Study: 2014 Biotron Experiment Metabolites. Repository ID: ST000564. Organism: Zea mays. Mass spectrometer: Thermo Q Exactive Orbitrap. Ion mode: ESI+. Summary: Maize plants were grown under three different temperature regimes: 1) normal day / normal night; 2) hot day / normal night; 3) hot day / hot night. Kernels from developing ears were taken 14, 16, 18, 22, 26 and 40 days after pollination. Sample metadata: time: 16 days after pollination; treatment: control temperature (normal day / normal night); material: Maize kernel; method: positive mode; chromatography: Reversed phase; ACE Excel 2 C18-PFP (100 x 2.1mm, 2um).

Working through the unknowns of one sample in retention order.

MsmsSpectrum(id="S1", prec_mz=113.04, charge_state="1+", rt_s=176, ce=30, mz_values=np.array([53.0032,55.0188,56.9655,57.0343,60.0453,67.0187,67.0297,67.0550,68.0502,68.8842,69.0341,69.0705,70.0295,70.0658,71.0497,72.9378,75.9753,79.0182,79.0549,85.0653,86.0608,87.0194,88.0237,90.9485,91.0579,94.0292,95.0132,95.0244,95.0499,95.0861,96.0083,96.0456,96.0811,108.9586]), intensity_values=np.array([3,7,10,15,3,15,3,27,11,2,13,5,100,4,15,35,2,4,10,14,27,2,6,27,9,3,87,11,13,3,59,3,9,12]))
No formula scored well. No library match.

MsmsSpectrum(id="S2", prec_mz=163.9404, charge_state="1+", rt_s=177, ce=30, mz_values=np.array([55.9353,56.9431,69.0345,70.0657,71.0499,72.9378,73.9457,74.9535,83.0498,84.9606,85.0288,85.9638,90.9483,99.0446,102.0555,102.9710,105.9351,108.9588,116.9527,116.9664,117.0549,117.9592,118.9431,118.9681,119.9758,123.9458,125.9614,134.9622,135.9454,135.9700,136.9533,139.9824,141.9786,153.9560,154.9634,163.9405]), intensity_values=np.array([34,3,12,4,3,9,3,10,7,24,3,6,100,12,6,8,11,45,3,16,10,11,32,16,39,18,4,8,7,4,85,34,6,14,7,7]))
Reads as inorganic or metal-containing ion.

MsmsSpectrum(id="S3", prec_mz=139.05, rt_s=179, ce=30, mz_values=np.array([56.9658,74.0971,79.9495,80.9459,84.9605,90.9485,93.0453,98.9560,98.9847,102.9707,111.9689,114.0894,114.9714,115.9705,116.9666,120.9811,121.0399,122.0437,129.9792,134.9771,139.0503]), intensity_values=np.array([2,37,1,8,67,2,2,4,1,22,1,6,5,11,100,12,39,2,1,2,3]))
No formula scored well. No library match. The spectrum may be mixed.

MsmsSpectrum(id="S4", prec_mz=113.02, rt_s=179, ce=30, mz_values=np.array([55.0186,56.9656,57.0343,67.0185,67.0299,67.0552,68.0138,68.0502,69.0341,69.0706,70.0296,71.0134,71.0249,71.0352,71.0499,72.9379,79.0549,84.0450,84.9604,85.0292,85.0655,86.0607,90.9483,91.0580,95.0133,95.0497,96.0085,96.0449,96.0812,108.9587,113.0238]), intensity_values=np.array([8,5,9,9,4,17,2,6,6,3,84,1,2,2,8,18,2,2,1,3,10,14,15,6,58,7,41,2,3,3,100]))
Small ions: 57.0343 C3H5O+. No formula scored well. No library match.

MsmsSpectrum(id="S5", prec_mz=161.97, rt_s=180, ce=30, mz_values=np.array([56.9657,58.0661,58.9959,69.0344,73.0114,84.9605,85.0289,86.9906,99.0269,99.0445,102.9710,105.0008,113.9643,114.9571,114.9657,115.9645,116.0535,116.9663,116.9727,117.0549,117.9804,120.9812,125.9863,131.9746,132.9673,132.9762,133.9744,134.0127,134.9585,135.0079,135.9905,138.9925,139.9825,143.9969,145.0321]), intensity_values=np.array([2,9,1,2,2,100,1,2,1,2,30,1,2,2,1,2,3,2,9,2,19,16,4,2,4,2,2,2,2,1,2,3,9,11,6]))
Reads as inorganic or metal-containing ion. The spectrum may be mixed.

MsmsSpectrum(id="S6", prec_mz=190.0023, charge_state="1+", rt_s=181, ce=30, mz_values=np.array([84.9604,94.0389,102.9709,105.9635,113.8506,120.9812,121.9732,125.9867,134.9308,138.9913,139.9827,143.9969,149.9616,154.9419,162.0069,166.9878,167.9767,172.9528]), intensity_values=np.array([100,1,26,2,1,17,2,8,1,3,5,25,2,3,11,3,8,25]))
Reads as inorganic or metal-containing ion.

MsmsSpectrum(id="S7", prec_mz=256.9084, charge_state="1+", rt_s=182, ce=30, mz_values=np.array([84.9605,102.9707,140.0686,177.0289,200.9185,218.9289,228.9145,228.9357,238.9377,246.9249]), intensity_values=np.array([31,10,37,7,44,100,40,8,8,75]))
Reads as inorganic or metal-containing ion.

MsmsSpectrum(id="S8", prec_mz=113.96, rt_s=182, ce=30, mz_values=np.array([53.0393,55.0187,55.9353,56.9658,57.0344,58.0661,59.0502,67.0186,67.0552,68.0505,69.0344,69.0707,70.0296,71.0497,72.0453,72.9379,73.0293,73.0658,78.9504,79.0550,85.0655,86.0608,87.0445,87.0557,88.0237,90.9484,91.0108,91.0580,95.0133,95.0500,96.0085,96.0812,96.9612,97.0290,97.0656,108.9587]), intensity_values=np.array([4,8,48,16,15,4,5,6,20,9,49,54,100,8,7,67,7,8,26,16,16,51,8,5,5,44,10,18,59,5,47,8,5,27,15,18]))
No formula scored well. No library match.

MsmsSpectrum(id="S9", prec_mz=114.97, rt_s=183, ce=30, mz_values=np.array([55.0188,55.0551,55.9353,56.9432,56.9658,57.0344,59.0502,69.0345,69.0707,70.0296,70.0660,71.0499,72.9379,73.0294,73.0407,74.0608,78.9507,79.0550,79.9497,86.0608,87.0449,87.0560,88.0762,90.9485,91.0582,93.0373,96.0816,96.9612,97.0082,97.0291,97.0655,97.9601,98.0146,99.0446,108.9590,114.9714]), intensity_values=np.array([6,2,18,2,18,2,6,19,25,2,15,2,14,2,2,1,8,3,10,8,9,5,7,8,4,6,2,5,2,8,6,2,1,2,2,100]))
No formula scored well. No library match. The spectrum may be mixed.

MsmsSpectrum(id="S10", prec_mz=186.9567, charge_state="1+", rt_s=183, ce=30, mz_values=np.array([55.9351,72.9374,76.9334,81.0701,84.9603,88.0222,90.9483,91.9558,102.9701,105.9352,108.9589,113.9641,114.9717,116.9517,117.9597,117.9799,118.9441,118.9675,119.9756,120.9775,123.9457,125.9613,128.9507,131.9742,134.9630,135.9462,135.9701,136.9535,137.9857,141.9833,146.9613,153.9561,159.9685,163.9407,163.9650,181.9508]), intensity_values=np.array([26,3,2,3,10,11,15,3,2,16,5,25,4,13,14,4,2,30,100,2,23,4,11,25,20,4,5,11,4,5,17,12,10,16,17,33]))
Reads as inorganic or metal-containing ion. The spectrum may be mixed.

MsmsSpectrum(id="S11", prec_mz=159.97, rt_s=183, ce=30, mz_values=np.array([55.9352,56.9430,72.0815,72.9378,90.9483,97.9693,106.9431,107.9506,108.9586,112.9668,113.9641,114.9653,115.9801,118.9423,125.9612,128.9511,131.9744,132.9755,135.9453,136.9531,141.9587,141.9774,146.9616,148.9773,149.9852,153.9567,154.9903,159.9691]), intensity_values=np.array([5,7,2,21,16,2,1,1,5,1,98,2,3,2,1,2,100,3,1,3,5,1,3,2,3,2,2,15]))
Reads as inorganic or metal-containing ion.

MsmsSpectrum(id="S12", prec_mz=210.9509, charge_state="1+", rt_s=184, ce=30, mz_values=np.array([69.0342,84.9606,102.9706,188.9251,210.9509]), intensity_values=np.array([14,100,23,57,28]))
Reads as inorganic or metal-containing ion. The spectrum may be mixed.

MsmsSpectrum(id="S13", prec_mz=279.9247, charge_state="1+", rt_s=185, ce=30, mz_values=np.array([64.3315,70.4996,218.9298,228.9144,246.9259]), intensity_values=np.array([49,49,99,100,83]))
Reads as inorganic or metal-containing ion.

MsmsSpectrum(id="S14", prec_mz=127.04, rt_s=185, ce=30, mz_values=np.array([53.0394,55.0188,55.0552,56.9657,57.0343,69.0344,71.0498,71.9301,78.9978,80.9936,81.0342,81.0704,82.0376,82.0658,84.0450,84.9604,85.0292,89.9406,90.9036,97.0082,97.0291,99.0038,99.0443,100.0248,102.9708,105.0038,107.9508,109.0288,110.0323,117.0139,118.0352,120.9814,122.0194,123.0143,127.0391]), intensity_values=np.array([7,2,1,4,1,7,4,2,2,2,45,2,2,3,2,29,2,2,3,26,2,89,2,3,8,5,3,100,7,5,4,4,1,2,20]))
Small ions: 81.0342 C5H5O+, 69.0344 C4H5O+, 53.0394 C4H5+. No formula scored well. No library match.

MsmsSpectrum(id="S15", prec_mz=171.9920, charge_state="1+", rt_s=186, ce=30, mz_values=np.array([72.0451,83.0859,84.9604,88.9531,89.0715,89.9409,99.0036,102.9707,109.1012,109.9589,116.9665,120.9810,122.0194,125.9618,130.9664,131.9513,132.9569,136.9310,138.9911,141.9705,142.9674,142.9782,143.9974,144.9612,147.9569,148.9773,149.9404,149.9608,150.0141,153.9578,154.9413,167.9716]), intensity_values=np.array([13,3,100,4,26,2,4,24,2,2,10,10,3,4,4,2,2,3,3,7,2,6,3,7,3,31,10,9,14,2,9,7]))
Reads as inorganic or metal-containing ion.

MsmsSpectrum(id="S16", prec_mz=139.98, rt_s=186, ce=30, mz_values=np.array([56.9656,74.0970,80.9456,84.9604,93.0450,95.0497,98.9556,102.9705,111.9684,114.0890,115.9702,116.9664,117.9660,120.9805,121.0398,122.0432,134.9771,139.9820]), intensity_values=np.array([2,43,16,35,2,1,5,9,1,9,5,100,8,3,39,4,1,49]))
Reads as inorganic or metal-containing ion. The spectrum may be mixed.
